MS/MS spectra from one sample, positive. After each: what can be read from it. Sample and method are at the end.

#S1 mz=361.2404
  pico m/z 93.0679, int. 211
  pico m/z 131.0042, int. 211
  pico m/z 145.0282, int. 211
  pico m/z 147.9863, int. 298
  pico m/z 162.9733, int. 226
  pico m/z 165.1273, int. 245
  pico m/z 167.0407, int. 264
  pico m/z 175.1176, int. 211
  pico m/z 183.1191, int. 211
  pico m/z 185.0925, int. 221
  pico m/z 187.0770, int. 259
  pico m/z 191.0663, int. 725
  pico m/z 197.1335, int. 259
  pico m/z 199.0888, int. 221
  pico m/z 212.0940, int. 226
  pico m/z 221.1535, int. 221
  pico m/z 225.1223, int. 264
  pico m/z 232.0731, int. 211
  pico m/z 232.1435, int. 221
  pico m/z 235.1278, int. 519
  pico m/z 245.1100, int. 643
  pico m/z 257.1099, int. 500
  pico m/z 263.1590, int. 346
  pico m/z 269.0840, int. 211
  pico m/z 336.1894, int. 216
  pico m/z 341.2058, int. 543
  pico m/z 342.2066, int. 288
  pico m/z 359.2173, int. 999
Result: Tentative composition C22H33O4+. This scan alone may not settle the call. RT 6.3 min.

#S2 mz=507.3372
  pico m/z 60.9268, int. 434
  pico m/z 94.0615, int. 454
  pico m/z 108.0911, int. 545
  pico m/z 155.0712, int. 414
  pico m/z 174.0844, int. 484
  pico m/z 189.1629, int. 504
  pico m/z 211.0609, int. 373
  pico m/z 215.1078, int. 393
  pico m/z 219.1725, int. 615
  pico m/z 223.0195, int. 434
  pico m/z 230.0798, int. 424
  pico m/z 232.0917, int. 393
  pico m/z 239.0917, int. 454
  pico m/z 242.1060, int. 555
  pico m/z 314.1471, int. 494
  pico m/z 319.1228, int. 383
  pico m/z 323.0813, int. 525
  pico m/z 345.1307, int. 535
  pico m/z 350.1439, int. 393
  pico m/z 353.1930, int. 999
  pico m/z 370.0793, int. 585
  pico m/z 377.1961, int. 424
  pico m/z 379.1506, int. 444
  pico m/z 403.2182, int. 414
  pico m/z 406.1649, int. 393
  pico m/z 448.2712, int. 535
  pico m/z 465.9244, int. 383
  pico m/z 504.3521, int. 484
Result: Tentative composition C29H47O7+. This scan alone may not settle the call. RT 6.4 min.

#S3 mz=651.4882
  pico m/z 151.0700, int. 24
  pico m/z 155.1164, int. 24
  pico m/z 163.1439, int. 27
  pico m/z 177.1230, int. 27
  pico m/z 207.0987, int. 641 <C10H16NaO3+>
  pico m/z 208.1002, int. 73
  pico m/z 211.0659, int. 27
  pico m/z 213.1013, int. 23
  pico m/z 217.0854, int. 24
  pico m/z 229.0824, int. 27
  pico m/z 245.2156, int. 24
  pico m/z 247.0860, int. 23
  pico m/z 311.1523, int. 23
  pico m/z 319.2230, int. 82
  pico m/z 319.2578, int. 25
  pico m/z 320.2247, int. 23
  pico m/z 335.1924, int. 68
  pico m/z 336.1878, int. 32
  pico m/z 337.1101, int. 23
  pico m/z 337.2347, int. 999
  pico m/z 338.1816, int. 22
  pico m/z 338.2359, int. 272
  pico m/z 339.2394, int. 50
  pico m/z 343.2143, int. 29
  pico m/z 353.1971, int. 48
  pico m/z 356.1576, int. 22
  pico m/z 632.4267, int. 24
  pico m/z 649.4531, int. 22
Result: Tentative composition C36H68NaO8+. This ion alone may not settle the call. RT 6.5 min.

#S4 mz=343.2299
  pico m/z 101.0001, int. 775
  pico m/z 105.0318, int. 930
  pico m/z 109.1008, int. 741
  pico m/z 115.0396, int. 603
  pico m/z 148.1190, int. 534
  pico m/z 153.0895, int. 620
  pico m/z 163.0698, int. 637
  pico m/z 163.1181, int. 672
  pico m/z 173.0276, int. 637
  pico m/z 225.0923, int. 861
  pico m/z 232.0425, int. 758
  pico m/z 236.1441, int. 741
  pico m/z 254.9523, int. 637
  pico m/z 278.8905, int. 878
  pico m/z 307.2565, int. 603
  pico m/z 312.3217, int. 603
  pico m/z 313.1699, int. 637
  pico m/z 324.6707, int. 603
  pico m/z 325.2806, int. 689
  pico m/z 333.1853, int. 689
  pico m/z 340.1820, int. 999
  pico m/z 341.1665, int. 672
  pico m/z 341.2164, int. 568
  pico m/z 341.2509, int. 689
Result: Tentative composition C22H31O3+. This scan alone may not settle the call. RT 7.5 min.

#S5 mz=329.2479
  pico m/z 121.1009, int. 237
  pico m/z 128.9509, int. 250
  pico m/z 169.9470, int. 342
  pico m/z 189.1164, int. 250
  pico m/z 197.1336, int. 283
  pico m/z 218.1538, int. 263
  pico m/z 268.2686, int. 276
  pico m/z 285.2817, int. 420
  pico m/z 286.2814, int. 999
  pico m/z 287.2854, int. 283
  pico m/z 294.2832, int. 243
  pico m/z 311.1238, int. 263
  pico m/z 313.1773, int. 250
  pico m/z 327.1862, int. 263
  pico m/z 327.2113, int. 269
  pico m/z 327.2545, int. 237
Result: Tentative composition C20H34NaO2+. This ion alone may not settle the call. RT 9.9 min.

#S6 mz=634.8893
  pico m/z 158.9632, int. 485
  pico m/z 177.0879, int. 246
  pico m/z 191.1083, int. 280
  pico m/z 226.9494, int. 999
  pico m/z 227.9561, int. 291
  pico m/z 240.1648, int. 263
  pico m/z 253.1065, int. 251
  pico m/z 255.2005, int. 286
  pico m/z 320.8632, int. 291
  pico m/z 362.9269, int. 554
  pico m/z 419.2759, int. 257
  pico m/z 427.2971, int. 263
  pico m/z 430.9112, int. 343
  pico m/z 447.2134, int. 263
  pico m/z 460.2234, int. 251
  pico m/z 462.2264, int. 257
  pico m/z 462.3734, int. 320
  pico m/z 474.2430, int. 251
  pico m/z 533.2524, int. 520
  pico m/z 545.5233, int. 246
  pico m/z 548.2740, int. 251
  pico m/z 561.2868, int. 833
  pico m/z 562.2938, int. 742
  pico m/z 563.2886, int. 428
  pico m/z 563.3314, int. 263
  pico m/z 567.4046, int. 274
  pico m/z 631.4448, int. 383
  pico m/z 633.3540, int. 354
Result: Likely inorganic or metal-containing ion. This scan alone may not settle the call. RT 10.4 min.

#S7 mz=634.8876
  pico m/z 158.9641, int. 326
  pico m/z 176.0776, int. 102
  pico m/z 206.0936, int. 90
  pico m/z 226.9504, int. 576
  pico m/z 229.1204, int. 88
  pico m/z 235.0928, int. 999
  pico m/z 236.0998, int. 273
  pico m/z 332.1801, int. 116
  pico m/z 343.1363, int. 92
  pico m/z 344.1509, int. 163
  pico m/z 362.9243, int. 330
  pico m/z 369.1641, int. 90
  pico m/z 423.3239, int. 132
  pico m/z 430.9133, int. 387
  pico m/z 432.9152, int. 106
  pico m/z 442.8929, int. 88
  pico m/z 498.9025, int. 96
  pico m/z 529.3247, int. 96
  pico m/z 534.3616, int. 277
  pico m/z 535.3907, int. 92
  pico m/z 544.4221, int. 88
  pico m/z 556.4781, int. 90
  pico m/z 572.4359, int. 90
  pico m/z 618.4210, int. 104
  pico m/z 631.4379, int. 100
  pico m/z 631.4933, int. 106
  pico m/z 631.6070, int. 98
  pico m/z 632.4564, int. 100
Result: Likely inorganic or metal-containing ion. This scan alone may not settle the call. RT 11.5 min.

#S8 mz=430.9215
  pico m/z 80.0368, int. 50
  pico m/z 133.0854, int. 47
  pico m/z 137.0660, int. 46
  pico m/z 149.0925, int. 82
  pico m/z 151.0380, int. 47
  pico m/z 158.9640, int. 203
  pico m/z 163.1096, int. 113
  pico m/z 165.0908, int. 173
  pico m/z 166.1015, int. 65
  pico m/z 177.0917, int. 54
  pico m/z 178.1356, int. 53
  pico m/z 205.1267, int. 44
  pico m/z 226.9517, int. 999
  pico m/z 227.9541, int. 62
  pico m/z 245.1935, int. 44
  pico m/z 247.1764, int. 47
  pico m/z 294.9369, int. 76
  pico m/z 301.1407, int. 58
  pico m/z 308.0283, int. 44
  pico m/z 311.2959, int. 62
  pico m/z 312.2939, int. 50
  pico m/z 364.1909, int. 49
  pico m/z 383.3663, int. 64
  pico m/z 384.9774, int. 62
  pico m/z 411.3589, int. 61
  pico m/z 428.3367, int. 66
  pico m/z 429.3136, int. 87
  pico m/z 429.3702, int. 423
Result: Likely inorganic or metal-containing ion. This scan alone may not settle the call. RT 11.5 min.

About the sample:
Organism or sample type: Cyanobacteria
Acquired on: maXis
Preparation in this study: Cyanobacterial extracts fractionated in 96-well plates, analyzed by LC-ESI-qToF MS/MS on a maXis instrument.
Method: LC-ESI-qToF MS/MS, maXis
Project: Cyanobacteria
Repository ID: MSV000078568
